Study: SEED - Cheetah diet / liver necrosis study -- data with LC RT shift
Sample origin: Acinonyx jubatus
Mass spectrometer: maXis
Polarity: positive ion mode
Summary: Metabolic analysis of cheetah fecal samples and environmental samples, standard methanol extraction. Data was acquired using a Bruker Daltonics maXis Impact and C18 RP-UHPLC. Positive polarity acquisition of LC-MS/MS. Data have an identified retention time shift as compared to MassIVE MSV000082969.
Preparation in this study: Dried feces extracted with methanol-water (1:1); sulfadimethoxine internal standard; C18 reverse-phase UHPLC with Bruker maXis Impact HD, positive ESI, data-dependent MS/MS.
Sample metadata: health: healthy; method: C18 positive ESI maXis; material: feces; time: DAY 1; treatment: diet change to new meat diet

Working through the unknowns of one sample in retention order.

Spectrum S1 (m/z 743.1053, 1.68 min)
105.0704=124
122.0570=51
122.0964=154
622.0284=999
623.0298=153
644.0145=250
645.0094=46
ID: Small ions: 122.0964 C8H12N+, 105.0704 C8H9+.

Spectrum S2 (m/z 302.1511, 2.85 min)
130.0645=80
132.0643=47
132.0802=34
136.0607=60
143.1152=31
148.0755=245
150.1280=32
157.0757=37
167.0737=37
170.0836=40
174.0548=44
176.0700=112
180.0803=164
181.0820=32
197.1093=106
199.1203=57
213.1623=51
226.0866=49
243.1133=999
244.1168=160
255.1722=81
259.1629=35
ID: Ranked ion formulas (unconfirmed): C14H25NO4P+ (56% of fragment height). The first would be C14H24NO4P as [M+H]+. Under C14H25NO4P+: fragments: 243.1133 C12H20O3P+, 180.0803 C13H10N+, 148.0755 C9H10NO+, 130.0645 C9H8N+.

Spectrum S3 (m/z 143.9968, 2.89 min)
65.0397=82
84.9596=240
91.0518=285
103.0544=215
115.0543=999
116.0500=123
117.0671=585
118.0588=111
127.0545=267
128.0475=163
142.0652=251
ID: No annotation.

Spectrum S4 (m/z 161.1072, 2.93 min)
91.0535=54 = C7H7+ (C3H6N2 lost)
103.0538=57 = C8H7+ (C2H6N2 lost)
115.0540=202 = C9H7+ (CH6N2 lost)
116.0599=38
117.0684=229
118.0651=35
127.0543=45
142.0642=35
143.0729=445 = C10H9N+•
144.0801=999 = C10H10N+ (NH3 lost)
145.0841=116
155.0605=62
ID: Likely Tryptamine, NCCc1c[nH]c2ccccc12 (C10H12N2, [M+H]+).
Structure candidates for C10H12N2 [M+H]+, most likely first: Tryptamine, NCCc1c[nH]c2ccccc12 83% | not listed 17%

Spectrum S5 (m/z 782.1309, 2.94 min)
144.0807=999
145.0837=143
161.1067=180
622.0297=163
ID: Small ions: 161.1067 C10H13N2+, 144.0807 C10H10N+.

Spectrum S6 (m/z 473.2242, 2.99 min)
116.0706=142 = C5H10NO2+
179.0849=32
195.0771=574 = C9H11N2O3+
196.0777=67
223.0715=999 = C10H11N2O4+
224.0738=114
241.0819=31
294.1443=92 = C14H20N3O4+
322.1394=87 = C15H20N3O5+
ID: Tentative composition C20H33N4O9+. This ion alone may not settle the call.

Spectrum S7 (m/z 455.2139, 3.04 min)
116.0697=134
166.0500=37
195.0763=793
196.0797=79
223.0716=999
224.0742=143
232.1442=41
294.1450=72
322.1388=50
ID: Small ions: 116.0697 C5H10NO2+. Ranked ion formulas (unconfirmed): C20H31N4O8+ (93% of fragment height).

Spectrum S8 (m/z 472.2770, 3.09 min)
70.0654=124 = C4H8N+
86.0959=180 = C5H12N+
116.0712=142 = C5H10NO2+
127.0874=46
129.1032=65
153.1023=86 = C8H13N2O+
157.1337=238 = C8H17N2O+
170.0885=39
171.1102=70
173.0940=43
181.0967=48 = C9H13N2O2+
185.1289=260 = C9H17N2O2+
187.1070=999 = C8H15N2O3+
188.1095=116
195.0767=305 = C9H11N2O3+
209.0915=57 = C10H13N2O3+
223.0716=586 = C10H11N2O4+
225.0811=47
288.1567=77
294.1401=41 = C9H20N5O6+
322.1405=56
454.2667=57 = C21H36N5O6+ (H2O lost)
ID: Likely formula C21H37N5O7 ([M+H]+, ion C21H38N5O7+). Likely class: Polypeptides. A better scan would help confirm this.

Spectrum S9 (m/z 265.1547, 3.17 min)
70.0662=45
86.0966=73 = C5H12N+
100.0755=170 = C5H10NO+ (*C(=O)CCCCN)
103.0544=275 = C8H7+
104.0579=72
107.0486=161 = C7H7O+
116.0700=90 = C5H10NO2+
120.0806=999 = C8H10N+ phenylalanine immonium
121.0834=67
128.0506=35
130.0857=33
131.0478=141
146.0586=89
149.0583=38
166.0858=121 = C9H12NO2+ (*NC(Cc1ccccc1)C(=O)O)
184.1123=47 = C13H14N+ (CH7NO3 lost)
202.1215=419 = C13H16NO+ (CH5NO2 lost)
203.1252=45
248.1294=329
249.1310=44
ID: Likely 2-(5-aminopentanoylamino)-3-phenylpropanoic acid, NCCCCC(=O)NC(Cc1ccccc1)C(=O)O (C14H20N2O3, [M+H]+). Likely class: Carboxylic acids and derivatives.
Structure candidates for C14H20N2O3 [M+H]+, most likely first: 2-(5-aminopentanoylamino)-3-phenylpropanoic acid, NCCCCC(=O)NC(Cc1ccccc1)C(=O)O 73% | not listed 27%

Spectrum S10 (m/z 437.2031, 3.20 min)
116.0704=102 = C5H10NO2+
161.0723=39
179.0821=33
195.0765=999 = C9H11N2O3+
196.0794=106
223.0707=975 = C10H11N2O4+
224.0763=92
225.0781=32
232.1428=50 = C13H18N3O+
294.1422=47
322.1388=41 = C15H20N3O5+
ID: Tentative composition C20H29N4O7+.

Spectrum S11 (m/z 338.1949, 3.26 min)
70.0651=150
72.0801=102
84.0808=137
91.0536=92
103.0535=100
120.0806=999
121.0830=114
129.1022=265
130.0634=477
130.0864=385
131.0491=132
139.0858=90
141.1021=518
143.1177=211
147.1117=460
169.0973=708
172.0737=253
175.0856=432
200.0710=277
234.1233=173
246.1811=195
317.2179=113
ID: Tentative composition C16H29NNaO5+. This ion alone may not settle the call.

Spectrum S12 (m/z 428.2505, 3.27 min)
72.0803=122 = C4H10N+
116.0707=167 = C5H10NO2+
129.1013=999 = C6H13N2O+
130.1036=121
136.0590=36
147.1124=48 = C6H15N2O2+
157.0966=789 = C7H13N2O2+
158.0980=72
175.1173=42
186.1248=49
205.0730=61
211.1482=61 = C16H19+
214.1180=563 = C9H16N3O3+
215.1200=85
251.1377=44 = C13H19N2O3+
285.1924=257 = C13H25N4O3+
313.1902=78
ID: Tentatively CC(C)C(NC(=O)CN)C(=O)NCC(=O)NC(C(=O)N1CCCC1C(=O)O)C(C)C or a related isomer (C19H33N5O6, [M+H]+). Likely class: Polypeptides.
Structure candidates for C19H33N5O6 [M+H]+, most likely first: CC(C)C(NC(=O)CN)C(=O)NCC(=O)NC(C(=O)N1CCCC1C(=O)O)C(C)C 60% | not listed 40%

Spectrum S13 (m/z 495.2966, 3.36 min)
84.0810=37 = C5H10N+
98.0961=30 = C6H12N+
100.0760=48 = C5H10NO+
112.1113=117 = C7H14N+
129.1381=45 = C7H17N2+
155.1161=81
213.0906=38 = C14H13O2+
225.0906=98 = C15H13O2+
229.2030=34
253.0869=56 = C19H11N+•
271.0969=35
324.1589=34 = C20H22NO3+
350.1769=49 = C25H22N2+•
421.2148=116
422.2151=39
452.2549=89 = C26H34N3O4+ (C2H5N lost)
453.2617=28
466.2712=307 = C27H36N3O4+ (CH3N lost)
467.2748=92
478.2716=169 = C28H36N3O4+ (NH3 lost)
479.2711=72
495.2961=999 = C28H39N4O4+ precursor
ID: Likely formula C28H38N4O4 ([M+H]+, ion C28H39N4O4+).
Structure candidates for C28H38N4O4 [M+H]+, most likely first: O=C1CC2NCCCNCCCCN(CCCN1)C(=O)CCc1ccc(O)c(c1)Oc1ccc2cc1 (in silico) 17% | not listed 83%

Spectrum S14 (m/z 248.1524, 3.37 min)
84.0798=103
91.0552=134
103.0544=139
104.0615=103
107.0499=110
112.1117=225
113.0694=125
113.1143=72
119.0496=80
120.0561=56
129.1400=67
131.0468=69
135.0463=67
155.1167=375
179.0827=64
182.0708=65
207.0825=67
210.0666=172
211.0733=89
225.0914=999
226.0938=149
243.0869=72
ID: Small ions: 112.1117 C7H14N+, 84.0798 C5H10N+.

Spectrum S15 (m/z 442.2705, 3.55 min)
72.0804=44 = C4H10N+
107.0491=111 = C7H7O+
149.0601=60 = C9H9O2+
205.1336=199 = C12H17N2O+
206.1176=999 = C12H16NO2+
207.1203=142
220.1332=58 = C13H18NO2+
223.1448=30
276.2068=80 = C16H26N3O+
277.1922=130
278.1953=32
294.2176=72 = C16H28N3O2+
425.2445=66 = C25H33N2O4+ (NH3 lost)
442.2700=217 = C25H36N3O4+ precursor
ID: Likely formula C25H35N3O4 ([M+H]+, ion C25H36N3O4+).
Structure candidates for C25H35N3O4 [M+H]+, most likely first: NCCCCN(CCCNC(=O)CCc1ccc(O)cc1)C(=O)CCc1ccc(O)cc1 (in silico) 11% | O=C(CCc1ccc(O)cc1)NCCCCNCCCNC(=O)CCc1ccc(O)cc1 (in silico) 5% | not listed 84%
